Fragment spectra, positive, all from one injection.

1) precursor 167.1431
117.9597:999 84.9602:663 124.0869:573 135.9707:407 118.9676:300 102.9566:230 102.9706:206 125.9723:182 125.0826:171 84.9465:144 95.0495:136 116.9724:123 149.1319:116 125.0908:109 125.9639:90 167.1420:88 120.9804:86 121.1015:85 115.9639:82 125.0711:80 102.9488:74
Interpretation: Tentative composition C11H19O+. Some main peaks are unassigned, so the spectrum may be mixed. Eluted at 501 s.

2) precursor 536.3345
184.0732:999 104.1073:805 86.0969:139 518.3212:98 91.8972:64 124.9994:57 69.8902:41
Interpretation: A weak lead: LPC 18:2;O, C26H50NO8P, [M+H]+. Eluted at 299 s.
Annotated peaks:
  86.0969: C5H12N+
  104.1073: C5H14NO+
  124.9994: C2H6O4P+
  184.0732: C5H15NO4P+

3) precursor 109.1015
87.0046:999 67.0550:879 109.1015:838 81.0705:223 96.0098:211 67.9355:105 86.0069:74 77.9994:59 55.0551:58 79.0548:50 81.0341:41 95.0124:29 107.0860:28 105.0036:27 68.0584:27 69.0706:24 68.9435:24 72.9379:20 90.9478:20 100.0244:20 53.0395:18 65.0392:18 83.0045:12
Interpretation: The ion is C8H13+. Possibly formed in the source. Eluted at 328 s.

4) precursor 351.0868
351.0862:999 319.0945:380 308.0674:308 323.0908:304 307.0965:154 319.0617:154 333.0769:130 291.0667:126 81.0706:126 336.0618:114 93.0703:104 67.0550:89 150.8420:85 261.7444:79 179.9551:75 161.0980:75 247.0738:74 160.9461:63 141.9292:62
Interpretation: Mass differences fit H2O to 333.0769, CH4O to 319.0617, CO2 to 307.0965, C2H4O2 to 291.0667. Small ions: 93.0703 C7H9+. No confident formula. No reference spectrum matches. Eluted at 298 s.

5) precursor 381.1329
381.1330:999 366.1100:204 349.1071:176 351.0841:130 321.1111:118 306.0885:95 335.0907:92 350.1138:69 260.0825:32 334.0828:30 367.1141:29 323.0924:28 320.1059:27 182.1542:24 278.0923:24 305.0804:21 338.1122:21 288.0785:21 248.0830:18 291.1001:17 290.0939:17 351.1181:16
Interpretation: The ion is C22H21O6+. Eluted at 286 s.

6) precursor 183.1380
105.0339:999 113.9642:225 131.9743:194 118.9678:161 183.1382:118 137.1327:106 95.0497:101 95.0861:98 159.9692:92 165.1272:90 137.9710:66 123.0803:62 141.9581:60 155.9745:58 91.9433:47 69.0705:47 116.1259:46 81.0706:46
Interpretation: Tentative composition C11H19O2+. Some main peaks are unassigned, so the spectrum may be mixed. Eluted at 321 s.

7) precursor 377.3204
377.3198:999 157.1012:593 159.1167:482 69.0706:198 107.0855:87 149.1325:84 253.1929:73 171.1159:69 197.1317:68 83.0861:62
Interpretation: Tentative composition C28H41+. Eluted at 454 s.
Annotated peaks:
  69.0706: C5H9+
  83.0861: C6H11+
  107.0855: C8H11+
  149.1325: C11H17+
  157.1012: C12H13+
  159.1167: C12H15+
  377.3198: C28H41+ (precursor)
Possible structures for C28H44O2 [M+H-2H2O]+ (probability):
  CC(C)C(C)C=CC(C)C1CCC2C3=CC=C4CC(O)C(O)CC4(C)C3CCC21C 5%
  CC1=C(C=CC2=CCCC3(C)C2CCC3C(C)C=CC(C)C(C)C)CC(O)CC1O 5%
  something else 90%

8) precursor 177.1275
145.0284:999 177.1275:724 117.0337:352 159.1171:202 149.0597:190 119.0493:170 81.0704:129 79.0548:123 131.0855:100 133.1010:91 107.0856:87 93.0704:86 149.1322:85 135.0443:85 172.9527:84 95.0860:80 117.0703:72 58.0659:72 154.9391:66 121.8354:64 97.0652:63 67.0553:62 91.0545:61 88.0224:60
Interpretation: The ion is C12H17O+. Eluted at 343 s.

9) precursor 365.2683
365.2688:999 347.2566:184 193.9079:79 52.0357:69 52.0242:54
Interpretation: The ion is C22H37O4+. A better scan would help confirm this. Eluted at 388 s.

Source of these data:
Mass spectrometer: Q Exactive
This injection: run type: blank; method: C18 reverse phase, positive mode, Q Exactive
Study: ONR Primary - Stool and Plasma
